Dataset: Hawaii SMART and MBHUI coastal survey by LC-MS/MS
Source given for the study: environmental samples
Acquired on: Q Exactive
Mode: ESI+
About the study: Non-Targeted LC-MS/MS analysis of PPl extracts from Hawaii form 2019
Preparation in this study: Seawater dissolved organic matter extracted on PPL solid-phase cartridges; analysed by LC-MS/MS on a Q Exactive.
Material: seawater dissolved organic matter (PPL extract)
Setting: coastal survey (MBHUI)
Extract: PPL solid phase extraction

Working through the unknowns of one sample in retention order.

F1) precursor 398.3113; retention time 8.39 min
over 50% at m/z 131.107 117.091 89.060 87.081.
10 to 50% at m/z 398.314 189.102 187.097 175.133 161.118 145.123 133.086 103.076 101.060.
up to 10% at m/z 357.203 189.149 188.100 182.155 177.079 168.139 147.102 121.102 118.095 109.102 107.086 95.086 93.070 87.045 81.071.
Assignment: Ion C19H44NO7+, likely [M+NH4]+ of C19H40O7; structure open. Class: Organooxygen compounds. (p = 0.90).
Assigned peaks: 81.071: C6H9+; 87.045: C4H7O2+; 87.081: C5H11O+; 89.060: C4H9O2+; 93.070: C7H9+; 95.086: C7H11+; 101.060: C5H9O2+; 103.076: C5H11O2+; 107.086: C8H11+; 109.102: C8H13+; 117.091: C6H13O2+; 121.102: C9H13+; 131.107: C7H15O2+; 133.086: C6H13O3+; 145.123: C8H17O2+; 147.102: C7H15O3+; 161.118: C8H17O3+; 168.139: C10H18NO+; 175.133: C9H19O3+; 182.155: C11H20NO+; 187.097: C9H15O4+; 189.149: C10H21O3+; 398.314: precursor
Candidates for C19H40O7 [M+NH4]+, with the chance of each: 19% CCCCOCCOCCOCCOCCOCCOCCOCCC; 81% none of these

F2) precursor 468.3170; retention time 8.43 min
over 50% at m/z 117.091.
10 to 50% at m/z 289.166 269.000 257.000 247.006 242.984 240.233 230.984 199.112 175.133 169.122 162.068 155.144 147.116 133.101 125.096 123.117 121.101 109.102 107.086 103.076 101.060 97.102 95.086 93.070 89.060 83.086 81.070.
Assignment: By mass alone: 155.144 C10H19O+, 133.101 C10H13+, 125.096 C8H13O+, 123.117 C9H15+, 121.101 C9H13+, 117.091 C6H13O2+, 109.102 C8H13+, 107.086 C8H11+, 103.076 C5H11O2+, 101.060 C5H9O2+, 97.102 C7H13+, 95.086 C7H11+, 93.070 C7H9+, 89.060 C4H9O2+, 83.086 C6H11+, 81.070 C6H9+. Commonly read as 89.060 (polyethylene glycol unit), though other structures fit. Candidate ion formulas, none certain: C22H46NO9+ (score 0.33, explains 72%). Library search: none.

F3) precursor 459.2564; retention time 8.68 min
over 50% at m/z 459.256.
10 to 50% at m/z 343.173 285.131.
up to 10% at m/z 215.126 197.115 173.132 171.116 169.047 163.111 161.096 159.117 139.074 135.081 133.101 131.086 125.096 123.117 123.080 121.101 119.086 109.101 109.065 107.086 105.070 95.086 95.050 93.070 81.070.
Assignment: Ion C21H40NaO9+, likely [M+Na]+ of C21H40O9; structure open. This ion alone may not settle the call. (p = 0.91).
Assigned peaks: 81.070: C6H9+; 93.070: C7H9+; 95.050: C6H7O+; 95.086: C7H11+; 107.086: C8H11+; 109.065: C7H9O+; 109.101: C8H13+; 119.086: C9H11+; 121.101: C9H13+; 123.080: C8H11O+; 123.117: C9H15+; 125.096: C8H13O+; 131.086: C10H11+; 133.101: C10H13+; 135.081: C9H11O+; 139.074: C6H12NaO2+; 159.117: C12H15+; 161.096: C11H13O+; 163.111: C11H15O+; 169.047: C6H10NaO4+; 171.116: C13H15+; 173.132: C13H17+; 197.115: C9H18NaO3+; 215.126: C9H20NaO4+; 285.131: C12H22NaO6+ (C9H18O3 lost); 459.256: precursor
